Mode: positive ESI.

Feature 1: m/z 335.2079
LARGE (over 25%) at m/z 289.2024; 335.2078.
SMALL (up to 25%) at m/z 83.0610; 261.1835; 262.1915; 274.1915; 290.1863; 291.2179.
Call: Losses from the precursor: CH2O2 to 289.2024. Candidate ion formulas, none certain: C17H27N4O3+ (score 0.78, explains 93%); C16H31O7+ (score 0.20, explains 36%). The first would be C17H26N4O3 as [M+H]+. If C17H27N4O3+: fragment formulas: 291.2179 C16H27N4O+, 290.1863 C16H24N3O2+, 289.2024 C16H25N4O+, 274.1915 C16H24N3O+, 262.1915 C15H24N3O+. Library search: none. RT 3.3 min.

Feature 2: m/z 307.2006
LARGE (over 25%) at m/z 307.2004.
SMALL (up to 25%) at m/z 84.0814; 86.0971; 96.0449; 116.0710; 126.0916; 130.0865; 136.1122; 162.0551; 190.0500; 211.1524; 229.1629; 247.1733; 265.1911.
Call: Losses from the precursor: C2H2O to 265.1911. Candidate ion formulas, none certain: C17H27N2O3+ (score 0.63, explains 70%). The first would be C17H26N2O3 as [M+H]+. If C17H27N2O3+: fragment formulas: 265.1911 C15H25N2O2+, 162.0551 C9H8NO2+, 136.1122 C9H14N+, 130.0865 C6H12NO2+, 126.0916 C7H12NO+, 116.0710 C5H10NO2+, 96.0449 C5H6NO+, 86.0971 C5H12N+, 84.0814 C5H10N+. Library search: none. RT 3.3 min.

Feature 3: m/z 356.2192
LARGE (over 25%) at m/z 110.0716 [C5H8N3+]; 268.2020 [C14H26N3O2+ (C3H4O3 lost)]; 356.2181 [C17H30N3O5+ precursor].
SMALL (up to 25%) at m/z 95.0609 [C5H7N2+]; 127.0326; 152.0819 [C7H10N3O+]; 156.0769 [C6H10N3O2+]; 198.0874 [C8H12N3O3+ (C9H18O2 lost)]; 253.1369; 253.1910 [C14H25N2O2+ (C3H5NO3 lost)]; 310.2125 [C16H28N3O3+ (CH2O2 lost)]; 312.2077; 314.2073 [C15H28N3O4+ (C2H2O lost)]; 338.2070 [C17H28N3O4+ (H2O lost)].
Call: Tentative composition C17H30N3O5+. Estimated probability 0.60. RT 3.3 min.
Ranked candidates for C17H29N3O5 [M+H]+: N(alpha)-acetyl-N(tele)-(1,4-dihydroxynonan-3-yl)-histidine, CCCCCC(O)C(CCO)n1cnc(CC(NC(C)=O)C(=O)O)c1, p=41%; other, p=59%

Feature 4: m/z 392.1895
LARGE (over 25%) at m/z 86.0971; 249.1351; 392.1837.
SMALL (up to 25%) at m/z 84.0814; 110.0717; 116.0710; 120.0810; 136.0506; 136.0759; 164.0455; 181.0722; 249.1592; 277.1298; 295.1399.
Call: Low-mass fragments fit 136.0759 C8H10NO+, 120.0810 C8H10N+, 116.0710 C5H10NO2+, 86.0971 C5H12N+, 84.0814 C5H10N+. No formula scored well. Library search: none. RT 3.3 min.

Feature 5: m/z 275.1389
LARGE (over 25%) at m/z 84.0814 [C5H10N+ (C10H9NO3 lost)]; 116.0710 [C5H10NO2+ (C10H9NO lost)]; 275.1389 [C15H19N2O3+ precursor].
SMALL (up to 25%) at m/z 86.0971 [C5H12N+ (C10H7NO3 lost)]; 104.0534; 120.0812 [C8H10N+ (C7H9NO3 lost)]; 126.0553 [C6H8NO2+ (C9H11NO lost)]; 130.0866 [C6H12NO2+ (C9H7NO lost)]; 132.0810 [C9H10N+ (C6H9NO3 lost)]; 132.1021 [C6H14NO2+ (C9H5NO lost)]; 146.0603 [C9H8NO+ (C6H11NO2 lost)]; 178.0864 [C10H12NO2+ (C5H7NO lost)]; 188.0707 [C11H10NO2+ (C4H9NO lost)]; 212.1647.
Call: Ion C15H19N2O3+, likely [M+H]+ of C15H18N2O3; structure open. This scan alone may not settle the call. Estimated probability 0.76. RT 3.3 min.

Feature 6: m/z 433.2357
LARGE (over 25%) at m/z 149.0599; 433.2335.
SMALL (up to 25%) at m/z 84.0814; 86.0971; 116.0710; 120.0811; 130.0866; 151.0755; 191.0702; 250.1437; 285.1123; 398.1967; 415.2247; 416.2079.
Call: Losses from the precursor: H2O to 415.2247. Low-mass fragments fit 130.0866 C6H12NO2+, 120.0811 C8H10N+, 116.0710 C5H10NO2+, 86.0971 C5H12N+, 84.0814 C5H10N+. Candidate ion formulas, none certain: C23H33N2O6+ (score 0.30, explains 87%). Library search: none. RT 3.3 min.

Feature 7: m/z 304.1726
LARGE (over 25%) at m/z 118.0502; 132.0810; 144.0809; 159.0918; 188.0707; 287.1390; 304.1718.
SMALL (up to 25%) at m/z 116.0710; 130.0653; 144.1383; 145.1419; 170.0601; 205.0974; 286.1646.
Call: Low-mass fragments fit 144.0809 C10H10N+, 132.0810 C9H10N+, 130.0653 C9H8N+. No formula scored well. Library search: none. RT 3.3 min.

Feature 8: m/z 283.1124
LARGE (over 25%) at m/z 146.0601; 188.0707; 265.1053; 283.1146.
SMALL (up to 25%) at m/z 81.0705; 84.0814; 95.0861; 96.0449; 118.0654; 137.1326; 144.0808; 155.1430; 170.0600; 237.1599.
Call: Low-mass fragments fit 144.0808 C10H10N+, 137.1326 C10H17+, 118.0654 C8H8N+, 96.0449 C5H6NO+, 95.0861 C7H11+. No formula scored well. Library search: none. RT 3.3 min.

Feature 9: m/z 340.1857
LARGE (over 25%) at m/z 181.0972 [C9H13N2O2+ (C7H13NO3 lost)].
SMALL (up to 25%) at m/z 86.0970; 108.0448 [C6H6NO+]; 124.0395 [C6H6NO2+]; 126.0552 [C6H8NO2+]; 137.0710; 163.0866 [C9H11N2O+ (C7H15NO4 lost)]; 169.1335 [C9H17N2O+ (C7H9NO4 lost)]; 191.0815 [C10H11N2O2+ (C6H15NO3 lost)]; 209.0921 [C10H13N2O3+ (C6H13NO2 lost)]; 215.1391; 227.1026 [C10H15N2O4+ (C6H11NO lost)]; 322.1729; 322.2482.
Call: Ion C16H26N3O5+, likely [M+H]+ of C16H25N3O5; structure open. Likely class: Carboxylic acids and derivatives. Estimated probability 0.76. RT 3.3 min.

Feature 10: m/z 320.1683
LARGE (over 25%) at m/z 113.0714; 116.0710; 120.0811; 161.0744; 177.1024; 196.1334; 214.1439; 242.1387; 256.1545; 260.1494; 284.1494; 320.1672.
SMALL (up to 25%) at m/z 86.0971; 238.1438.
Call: Low-mass fragments fit 120.0811 C8H10N+, 116.0710 C5H10NO2+, 113.0714 C5H9N2O+, 86.0971 C5H12N+. No formula scored well. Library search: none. RT 3.3 min.

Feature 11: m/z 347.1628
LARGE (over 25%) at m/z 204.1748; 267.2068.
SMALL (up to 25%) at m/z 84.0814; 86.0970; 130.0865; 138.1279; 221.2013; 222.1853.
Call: Losses from the precursor: SO3 to 267.2068. Low-mass fragments fit 138.1279 C9H16N+, 130.0865 C6H12NO2+, 84.0814 C5H10N+. Candidate ion formulas, none certain: C15H27N2O5S+ (score 0.22, explains 97%). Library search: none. RT 3.3 min.

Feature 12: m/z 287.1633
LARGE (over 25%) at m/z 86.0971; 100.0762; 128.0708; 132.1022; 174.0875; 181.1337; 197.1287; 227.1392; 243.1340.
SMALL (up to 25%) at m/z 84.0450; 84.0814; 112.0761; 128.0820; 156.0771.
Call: Low-mass fragments fit 128.0820 C5H10N3O+, 112.0761 C6H10NO+, 100.0762 C5H10NO+, 86.0971 C5H12N+, 84.0814 C5H10N+, 84.0450 C4H6NO+. No formula scored well. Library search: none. RT 3.3 min.

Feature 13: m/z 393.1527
LARGE (over 25%) at m/z 216.0881; 240.0880; 300.1091 [C14H14N5O3+ (C2H7NO3 lost)]; 393.1533 [C16H21N6O6+ precursor].
SMALL (up to 25%) at m/z 204.0880; 230.1037; 246.0985; 258.0987; 268.0829; 272.1140; 333.1306; 343.1153; 361.1252 [C15H17N6O5+ (CH4O lost)]; 375.1402 [C16H19N6O5+ (H2O lost)].
Call: [M+H]+ of C16H20N6O6; best candidate, uncertain: COC(=O)NC(C(=O)OC)C(O)Cc1c(C)nc2n(C)c3nc[nH]c3c(=O)n12. Likely class: Carboxylic acids and derivatives. Estimated probability 0.67. RT 3.3 min.
Ranked candidates for C16H20N6O6 [M+H]+: COC(=O)NC(C(=O)OC)C(O)Cc1c(C)nc2n(C)c3nc[nH]c3c(=O)n12, p=67%; COC(=O)NC(CC(O)c1c(C)nc2n(C)c3nc[nH]c3c(=O)n12)C(=O)OC (in silico), p=3%; other, p=30%

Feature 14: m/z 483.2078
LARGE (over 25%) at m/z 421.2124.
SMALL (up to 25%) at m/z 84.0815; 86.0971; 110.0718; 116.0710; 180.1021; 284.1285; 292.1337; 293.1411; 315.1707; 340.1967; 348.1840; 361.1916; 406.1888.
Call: Low-mass fragments fit 116.0710 C5H10NO2+, 86.0971 C5H12N+, 84.0815 C5H10N+. No formula scored well. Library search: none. RT 3.4 min.

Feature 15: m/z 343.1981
LARGE (over 25%) at m/z 86.0971 [C5H12N+]; 116.0710 [C5H10NO2+]; 229.1549 [C11H21N2O3+ (C4H6N2O2 lost)]; 267.1342 [C13H19N2O4+ (C2H8N2O lost)]; 309.1446; 326.1712 [C15H24N3O5+ (NH3 lost)].
SMALL (up to 25%) at m/z 84.0814 [C5H10N+]; 87.1004; 111.0445 [C6H7O2+]; 117.0747; 155.0816 [C7H11N2O2+ (C8H16N2O3 lost)]; 200.1841; 239.1392 [C12H19N2O3+ (C3H8N2O2 lost)]; 325.1761.
Call: Tentative composition C15H27N4O5+. This scan alone may not settle the call. Estimated probability 0.75. RT 3.4 min.

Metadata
Source: Mus musculus
Instrument: Q Exactive
Preparation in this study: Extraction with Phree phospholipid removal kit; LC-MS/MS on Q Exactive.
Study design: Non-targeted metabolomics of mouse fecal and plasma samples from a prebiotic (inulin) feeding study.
Treatment: inulin prebiotic
Extract: Phree phospholipid removal kit
Material: feces
Project: Plasma and Fecal Samples
Tags: metabolomics, plasma
MassIVE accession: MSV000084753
